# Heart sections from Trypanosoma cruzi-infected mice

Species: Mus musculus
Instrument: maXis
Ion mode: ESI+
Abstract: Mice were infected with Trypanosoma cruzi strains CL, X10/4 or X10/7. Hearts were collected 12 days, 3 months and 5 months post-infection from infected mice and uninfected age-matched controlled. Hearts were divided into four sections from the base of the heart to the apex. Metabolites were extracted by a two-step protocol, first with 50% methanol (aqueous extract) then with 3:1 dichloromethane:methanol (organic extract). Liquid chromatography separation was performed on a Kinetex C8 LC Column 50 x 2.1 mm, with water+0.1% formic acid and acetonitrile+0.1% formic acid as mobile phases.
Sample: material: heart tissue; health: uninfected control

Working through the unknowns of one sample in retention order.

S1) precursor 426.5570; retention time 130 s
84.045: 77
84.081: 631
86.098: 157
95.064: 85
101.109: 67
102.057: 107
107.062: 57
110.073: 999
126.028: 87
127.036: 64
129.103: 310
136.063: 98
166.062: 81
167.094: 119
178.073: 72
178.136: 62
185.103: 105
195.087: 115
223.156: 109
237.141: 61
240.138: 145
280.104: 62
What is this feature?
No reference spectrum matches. Formula: undetermined. Small ions: 102.057 C4H8NO2+, 101.109 C5H13N2+, 86.098 C5H12N+, 84.081 C5H10N+, 84.045 C4H6NO+. Commonly read as 86.098 (leucine or isoleucine immonium), 84.081 (lysine or pipecolate immonium), though other structures fit.

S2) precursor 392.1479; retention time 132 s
76.023: 517 (C2H6NS+)
83.062: 161 (C4H7N2+)
84.046: 999 (C4H6NO+)
84.082: 511 (C5H10N+)
86.097: 651 (C5H12N+)
88.039: 116 (C3H6NO2+)
91.056: 225 (C7H7+)
102.055: 168 (C4H8NO2+)
110.072: 600 (C5H8N3+)
116.015: 199
117.037: 579
119.050: 275 (C8H7O+)
120.086: 117 (C5H14NS+)
125.001: 175
127.088: 115 (C6H11N2O+)
129.065: 91
129.103: 325 (C6H13N2O+)
136.064: 147
160.081: 96 (C7H14NOS+)
162.022: 168
167.085: 95
245.097: 164
Best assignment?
Tentatively Dimetotiazine, CC(CN1c2ccccc2Sc2ccc(S(=O)(=O)N(C)C)cc21)N(C)C or a related isomer (C19H25N3O2S2, [M+H]+).
Candidates for C19H25N3O2S2 [M+H]+, with the chance of each: Dimetotiazine, CC(CN1c2ccccc2Sc2ccc(S(=O)(=O)N(C)C)cc21)N(C)C: 26% | none of these: 74%

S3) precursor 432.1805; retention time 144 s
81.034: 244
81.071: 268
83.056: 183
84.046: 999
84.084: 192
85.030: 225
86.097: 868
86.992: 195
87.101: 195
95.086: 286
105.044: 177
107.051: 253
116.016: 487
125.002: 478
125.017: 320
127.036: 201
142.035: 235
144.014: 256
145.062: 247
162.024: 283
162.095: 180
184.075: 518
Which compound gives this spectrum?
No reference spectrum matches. Formula candidates: C18H30N3O7S+ (score 0.08, explains 82%). Small ions: 86.097 C5H12N+, 85.030 C4H5O2+, 84.046 C4H6NO+, 81.071 C6H9+. Commonly read as 84.046 (glutamate or glutamine fragment), though other structures fit.

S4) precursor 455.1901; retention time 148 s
80.050: 153
92.049: 136
93.073: 97
95.050: 142 (C6H7O+)
118.043: 88
119.086: 159 (C9H11+)
125.002: 220
128.064: 97
131.087: 90 (C10H11+)
143.092: 101
147.970: 110
169.074: 97
184.077: 284
185.064: 101
185.101: 166
225.028: 88 (C6H9O9+)
239.088: 999 (C19H11+)
240.097: 134
241.091: 103
245.122: 97
263.078: 97
273.125: 129
What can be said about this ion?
Tentatively Lactone G (AA-DEG), O=C1CCCCC(=O)OCCOCCO1 (C10H16O5, [2M+Na]+). Another ion of the same compound would help confirm this.

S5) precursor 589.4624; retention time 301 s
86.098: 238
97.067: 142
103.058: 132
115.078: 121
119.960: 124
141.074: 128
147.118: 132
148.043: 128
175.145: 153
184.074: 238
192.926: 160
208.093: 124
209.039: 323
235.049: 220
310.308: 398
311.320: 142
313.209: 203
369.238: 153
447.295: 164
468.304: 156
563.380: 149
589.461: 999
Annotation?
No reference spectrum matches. Formula: undetermined. Small ions: 97.067 C6H9O+, 86.098 C5H12N+.

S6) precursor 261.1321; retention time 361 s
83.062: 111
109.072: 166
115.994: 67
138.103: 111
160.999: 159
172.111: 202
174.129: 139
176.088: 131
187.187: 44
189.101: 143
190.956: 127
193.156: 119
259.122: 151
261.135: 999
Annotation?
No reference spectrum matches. Formula: undetermined. Small ions: 83.062 C4H7N2+.
